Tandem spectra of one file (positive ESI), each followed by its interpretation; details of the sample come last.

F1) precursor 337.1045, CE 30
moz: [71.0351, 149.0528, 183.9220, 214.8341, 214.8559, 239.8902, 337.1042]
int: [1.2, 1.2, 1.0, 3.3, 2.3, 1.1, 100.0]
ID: The ion is C15H22KO6+. Another ion of the same compound would help confirm this. Eluted at 26 s.

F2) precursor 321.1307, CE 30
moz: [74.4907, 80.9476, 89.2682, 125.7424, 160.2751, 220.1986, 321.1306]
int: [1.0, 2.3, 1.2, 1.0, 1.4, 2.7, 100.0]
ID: The ion is C15H22NaO6+. Another ion of the same compound would help confirm this. Eluted at 29 s.

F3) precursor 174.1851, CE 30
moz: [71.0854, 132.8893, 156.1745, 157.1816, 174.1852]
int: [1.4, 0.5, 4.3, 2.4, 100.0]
label: ["C5H11+ (loss of C5H13NO)", null, "C10H22N+ (loss of H2O)", null, "C10H24NO+ precursor"]
ID: C10H24NO+; most likely C10H23NO as [M+H]+. No structure assigned. Eluted at 29 s.

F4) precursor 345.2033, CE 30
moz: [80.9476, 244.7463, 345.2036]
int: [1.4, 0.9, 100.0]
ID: The ion is C19H30NaO4+. Another ion of the same compound would help confirm this. Eluted at 35 s.

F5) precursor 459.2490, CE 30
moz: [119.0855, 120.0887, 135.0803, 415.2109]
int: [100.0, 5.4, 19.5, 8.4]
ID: Low-mass fragments fit 135.0803 C9H11O+, 119.0855 C9H11+. No formula scored well. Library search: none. Eluted at 40 s.

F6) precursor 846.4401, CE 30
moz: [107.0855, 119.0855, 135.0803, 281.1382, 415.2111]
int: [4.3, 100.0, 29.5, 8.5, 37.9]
label: ["C8H11+", "C9H11+", "C9H11O+", "C15H21O5+", "C24H31O6+"]
ID: C48H64NO12+; most likely C24H30O6 as [2M+NH4]+. No structure assigned. Another ion of the same compound would help confirm this. Eluted at 40 s.

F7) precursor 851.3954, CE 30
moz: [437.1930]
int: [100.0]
label: ["C24H30NaO6+"]
ID: C48H60NaO12+; most likely C24H30O6 as [2M+Na]+. No structure assigned. Another ion of the same compound would help confirm this. Eluted at 40 s.

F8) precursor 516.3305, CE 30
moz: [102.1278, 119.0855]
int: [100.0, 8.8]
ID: Low-mass fragments fit 119.0855 C9H11+, 102.1278 C6H16N+. Tentative formulas, best first: C30H46NO6+ (score 0.24, explains 88%). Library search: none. Eluted at 40 s.

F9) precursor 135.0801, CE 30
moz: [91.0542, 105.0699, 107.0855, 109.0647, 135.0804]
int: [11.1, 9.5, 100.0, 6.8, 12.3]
label: ["C7H7+ (loss of C2H4O)", "C8H9+ (loss of CH2O)", "C8H11+ (loss of CO)", "C7H9O+ (loss of C2H2)", "C9H11O+ precursor"]
ID: C9H11O+; most likely C9H10O as [M+H]+. No structure assigned. Eluted at 40 s.
Structure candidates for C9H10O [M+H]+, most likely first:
- 3,4-Dimethylbenzaldehyde, Cc1ccc(C=O)cc1C, p=0.15
- 2,4-Dimethylbenzaldehyde, Cc1ccc(C=O)c(C)c1, p=0.07
- 3,5-Dimethylbenzaldehyde, Cc1cc(C)cc(C=O)c1, p=0.04
- other, p=0.74

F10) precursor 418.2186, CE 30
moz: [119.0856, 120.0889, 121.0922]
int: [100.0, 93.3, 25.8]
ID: Low-mass fragments fit 119.0856 C9H11+. Tentative formulas, best first: C18H32N3O8+ (score 0.75, explains 74%). If right, neutral C18H31N3O8, [M+H]+. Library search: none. Eluted at 40 s.

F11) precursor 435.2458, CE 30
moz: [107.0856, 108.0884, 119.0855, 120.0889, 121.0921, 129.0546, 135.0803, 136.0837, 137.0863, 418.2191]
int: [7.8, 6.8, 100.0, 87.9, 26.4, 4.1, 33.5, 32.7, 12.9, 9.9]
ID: Low-mass fragments fit 135.0803 C9H11O+, 119.0855 C9H11+, 107.0856 C8H11+. Tentative formulas, best first: C18H35N4O8+ (score 0.09, explains 74%). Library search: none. Eluted at 40 s.

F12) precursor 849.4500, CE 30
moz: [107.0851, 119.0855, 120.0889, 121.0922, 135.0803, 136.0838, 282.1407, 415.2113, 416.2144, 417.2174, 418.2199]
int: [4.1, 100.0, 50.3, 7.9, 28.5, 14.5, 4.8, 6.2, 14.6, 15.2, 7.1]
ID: Low-mass fragments fit 135.0803 C9H11O+, 119.0855 C9H11+. No formula scored well. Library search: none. Eluted at 40 s.

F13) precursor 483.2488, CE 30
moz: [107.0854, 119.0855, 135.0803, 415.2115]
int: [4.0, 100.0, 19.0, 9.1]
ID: Low-mass fragments fit 135.0803 C9H11O+, 119.0855 C9H11+. No formula scored well. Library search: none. Eluted at 41 s.

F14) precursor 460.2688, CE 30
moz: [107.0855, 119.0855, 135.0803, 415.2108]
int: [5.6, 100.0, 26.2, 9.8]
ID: Tentative formulas, best first: C26H38NO6+ (score 0.85, explains 100%). Assuming C26H38NO6+: fragments: 415.2108 C24H31O6+, 135.0803 C9H11O+, 119.0855 C9H11+, 107.0855 C8H11+. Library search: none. Eluted at 41 s.

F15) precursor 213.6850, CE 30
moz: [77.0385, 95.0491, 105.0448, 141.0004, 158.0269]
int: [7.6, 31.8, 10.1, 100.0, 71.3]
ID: No formula scored well. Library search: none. The spectrum may be mixed. Eluted at 41 s.

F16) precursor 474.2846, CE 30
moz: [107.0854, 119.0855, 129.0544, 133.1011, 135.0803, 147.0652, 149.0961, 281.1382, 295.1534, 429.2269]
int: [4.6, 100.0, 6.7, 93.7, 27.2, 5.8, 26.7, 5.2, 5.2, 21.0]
label: ["C8H11+", "C9H11+", "C6H9O3+", "C10H13+", "C9H11O+", "C6H11O4+", "C10H13O+", "C15H21O5+ (loss of C12H19NO)", "C16H23O5+ (loss of C11H17NO)", "C25H33O6+ (loss of C2H7N)"]
ID: Ion formula probably C27H40NO6+. Eluted at 44 s.

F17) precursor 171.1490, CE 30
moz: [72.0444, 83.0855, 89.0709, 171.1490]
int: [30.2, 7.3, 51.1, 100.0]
label: ["C3H6NO+ (loss of C6H13N)", "C6H11+ (loss of C3H8N2O)", "C3H9N2O+ (loss of C6H10)", "C9H19N2O+ precursor"]
ID: C9H19N2O+; most likely C9H18N2O as [M+H]+. No structure assigned. Eluted at 54 s.
Structure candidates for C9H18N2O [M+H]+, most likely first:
- 3-Cyclohexyl-1,1-dimethylurea, CN(C)C(=O)NC1CCCCC1, p=0.23
- other, p=0.77

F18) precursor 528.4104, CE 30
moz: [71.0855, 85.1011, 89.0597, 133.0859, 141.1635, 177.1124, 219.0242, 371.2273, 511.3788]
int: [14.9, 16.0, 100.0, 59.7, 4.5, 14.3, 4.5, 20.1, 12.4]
label: ["C5H11+", "C6H13+", "C4H9O2+", "C6H13O3+", "C10H21+", "C8H17O4+", null, "C16H35O9+ (loss of C10H23N)", null]
ID: Tentatively CCCCCCCCCCOCCOCCOCCOCCOCCOCCOCCOCCO or a related isomer (C26H54O9, [M+NH4]+). Likely class: Organooxygen compounds. Eluted at 71 s.
Structure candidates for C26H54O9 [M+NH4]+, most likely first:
- CCCCCCCCCCOCCOCCOCCOCCOCCOCCOCCOCCO, p=0.69
- other, p=0.31

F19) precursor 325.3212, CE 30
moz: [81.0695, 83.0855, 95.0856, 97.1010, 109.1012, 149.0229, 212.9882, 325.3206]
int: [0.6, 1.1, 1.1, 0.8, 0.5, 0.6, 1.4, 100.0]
label: ["C6H9+", "C6H11+", "C7H11+", "C7H13+", "C8H13+", null, null, "C20H41N2O+ precursor"]
ID: Ion formula probably C20H41N2O+. Another ion of the same compound would help confirm this. Eluted at 74 s.

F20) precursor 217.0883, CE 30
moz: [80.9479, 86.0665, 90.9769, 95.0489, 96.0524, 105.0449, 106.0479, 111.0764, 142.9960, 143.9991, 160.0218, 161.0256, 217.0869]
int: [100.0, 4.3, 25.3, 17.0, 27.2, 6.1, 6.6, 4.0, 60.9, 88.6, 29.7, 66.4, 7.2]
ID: Losses from the precursor: C4H8 to 161.0256. Low-mass fragments fit 95.0489 C6H7O+. No formula scored well. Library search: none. Eluted at 88 s.

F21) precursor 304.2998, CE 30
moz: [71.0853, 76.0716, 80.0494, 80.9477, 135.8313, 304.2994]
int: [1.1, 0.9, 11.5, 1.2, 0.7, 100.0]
label: ["C5H11+", null, "C5H6N+", null, null, "C21H38N+ precursor"]
ID: [M]+ of C21H38N; probably Cetylpyridinium, CCCCCCCCCCCCCCCC[n+]1ccccc1 or a near isomer. Eluted at 96 s.
Structure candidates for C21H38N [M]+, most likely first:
- Cetylpyridinium, CCCCCCCCCCCCCCCC[n+]1ccccc1, p=0.73
- other, p=0.27

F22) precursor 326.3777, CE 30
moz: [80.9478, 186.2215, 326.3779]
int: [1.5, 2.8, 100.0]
label: [null, "C12H28N+ (loss of C10H20)", "C22H48N+ precursor"]
ID: Tentatively Didecyl-dimethylammonium, CCCCCCCCCC[N+](C)(C)CCCCCCCCCC or a related isomer (C22H48N, [M]+). Likely class: Organonitrogen compounds. A better scan would help confirm this. Eluted at 99 s.
Structure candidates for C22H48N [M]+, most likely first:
- Didecyl-dimethylammonium, CCCCCCCCCC[N+](C)(C)CCCCCCCCCC, p=0.32
- other, p=0.68

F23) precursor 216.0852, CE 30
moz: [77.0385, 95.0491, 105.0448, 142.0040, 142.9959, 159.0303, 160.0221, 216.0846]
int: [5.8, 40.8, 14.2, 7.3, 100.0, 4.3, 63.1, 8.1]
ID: Losses from the precursor: C4H8 to 160.0221. Low-mass fragments fit 105.0448 C6H5N2+, 95.0491 C6H7O+, 77.0385 C6H5+. No formula scored well. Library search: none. Eluted at 115 s.

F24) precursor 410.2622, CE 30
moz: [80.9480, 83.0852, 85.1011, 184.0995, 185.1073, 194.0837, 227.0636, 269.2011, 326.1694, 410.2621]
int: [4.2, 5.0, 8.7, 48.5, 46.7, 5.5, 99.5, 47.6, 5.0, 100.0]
label: [null, "C6H11+", "C6H13+", "C12H12N2+•", "C12H13N2+", null, "C13H11N2S+ (loss of C12H25N)", "C18H25N2+ (loss of C7H11NS)", "C19H24N3S+ (loss of C6H12)", "C25H36N3S+ precursor"]
ID: Ion formula probably C25H36N3S+. Eluted at 135 s.

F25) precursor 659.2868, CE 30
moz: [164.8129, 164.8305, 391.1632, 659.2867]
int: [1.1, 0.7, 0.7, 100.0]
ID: Ion formula probably C33H50NaO8P2+. Another ion of the same compound would help confirm this. Eluted at 147 s.

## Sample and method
Sample origin: Homo sapiens
Mass spectrometer: Thermo Q Exactive HF hybrid Orbitrap
Treatment: fatty acid supplementation
Genotype: wild type
Mass range: lowmz
Material: iPSC-derived cardiomyocytes
Method: reversed phase C18, positive mode
Time: 12 days
Study: TFPa/HADHA is required for fatty acid beta-oxidation and cardiolipin re-modeling in human cardiomyocytes (part-I)
